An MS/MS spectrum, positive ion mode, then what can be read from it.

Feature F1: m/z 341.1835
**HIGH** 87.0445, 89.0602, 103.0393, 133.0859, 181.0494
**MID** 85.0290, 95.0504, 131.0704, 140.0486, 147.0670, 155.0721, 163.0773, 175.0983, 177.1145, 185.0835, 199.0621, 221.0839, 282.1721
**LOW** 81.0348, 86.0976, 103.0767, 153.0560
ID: By mass alone: 131.0704 C6H11O3+, 103.0393 C4H7O3+, 89.0602 C4H9O2+, 87.0445 C4H7O2+, 85.0290 C4H5O2+. Possible markers: 89.0602 (polyethylene glycol unit). No formula scored well. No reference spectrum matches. Retention time: 110 s.

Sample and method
Listed for the study as a whole: Homo sapiens, environmental samples
Mass spectrometer: Orbitrap (Q-Exactive)
Study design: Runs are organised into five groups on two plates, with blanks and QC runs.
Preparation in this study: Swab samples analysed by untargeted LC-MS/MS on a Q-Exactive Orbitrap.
Material: swab
Repository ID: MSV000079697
